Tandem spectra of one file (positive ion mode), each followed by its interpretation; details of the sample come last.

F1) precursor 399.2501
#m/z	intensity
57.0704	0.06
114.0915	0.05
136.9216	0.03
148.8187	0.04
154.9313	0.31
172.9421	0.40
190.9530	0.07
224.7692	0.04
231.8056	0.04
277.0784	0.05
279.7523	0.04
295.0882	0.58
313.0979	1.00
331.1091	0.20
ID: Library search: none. Formula: undetermined. Low-mass fragments fit 114.0915 C6H12NO+, 57.0704 C4H9+. Retention time: 14.3 min.

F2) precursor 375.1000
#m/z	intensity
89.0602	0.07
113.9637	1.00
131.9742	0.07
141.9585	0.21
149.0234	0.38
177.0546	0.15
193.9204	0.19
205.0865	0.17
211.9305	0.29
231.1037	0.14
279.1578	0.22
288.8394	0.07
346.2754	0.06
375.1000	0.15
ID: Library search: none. Tentative formulas, best first: C18H19N2O5S+ (score 0.45, explains 54%). Low-mass fragments fit 89.0602 C4H9O2+. Retention time: 14.4 min.

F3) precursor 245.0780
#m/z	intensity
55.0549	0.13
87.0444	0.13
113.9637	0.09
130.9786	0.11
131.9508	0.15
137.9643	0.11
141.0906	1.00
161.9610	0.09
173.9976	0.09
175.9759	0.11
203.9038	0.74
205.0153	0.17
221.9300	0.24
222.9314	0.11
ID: The ion is C12H14NaO4+. Another ion of the same compound would help confirm this. Much of the strong signal is not assigned to this ion. Retention time: 14.5 min.

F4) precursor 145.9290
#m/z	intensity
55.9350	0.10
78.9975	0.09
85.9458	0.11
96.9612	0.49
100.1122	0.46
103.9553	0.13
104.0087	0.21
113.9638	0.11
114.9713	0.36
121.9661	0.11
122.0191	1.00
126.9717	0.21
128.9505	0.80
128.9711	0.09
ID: Probably not a sample metabolite as such: iron adduct ion, FeC2H2O4+. Confidence 0.95. Retention time: 14.7 min.

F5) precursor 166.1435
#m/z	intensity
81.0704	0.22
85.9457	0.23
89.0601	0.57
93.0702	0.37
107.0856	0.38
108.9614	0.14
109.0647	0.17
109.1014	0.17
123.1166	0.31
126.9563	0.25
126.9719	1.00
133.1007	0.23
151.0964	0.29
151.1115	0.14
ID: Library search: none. Formula: undetermined. Retention time: 14.8 min.

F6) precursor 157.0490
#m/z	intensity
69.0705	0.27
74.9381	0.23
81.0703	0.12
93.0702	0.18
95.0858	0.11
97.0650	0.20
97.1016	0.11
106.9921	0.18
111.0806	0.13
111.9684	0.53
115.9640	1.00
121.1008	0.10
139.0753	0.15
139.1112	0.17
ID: Ion formula probably C7H9O4+. The call may need more than this one scan. Much of the strong signal is not assigned to this ion. Retention time: 15.0 min.

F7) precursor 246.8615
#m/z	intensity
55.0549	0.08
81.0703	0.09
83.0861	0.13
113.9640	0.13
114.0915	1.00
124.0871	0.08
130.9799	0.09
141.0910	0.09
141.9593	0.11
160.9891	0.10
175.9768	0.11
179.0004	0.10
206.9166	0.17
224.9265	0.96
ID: Reads as inorganic or metal-containing ion. Confidence 0.80. Retention time: 15.0 min.

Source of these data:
Listed for the study as a whole: Bacteria, Fungi
Acquired on: Q Exactive Plus
Setting: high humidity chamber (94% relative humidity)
Material: building material coupon swab
Dataset: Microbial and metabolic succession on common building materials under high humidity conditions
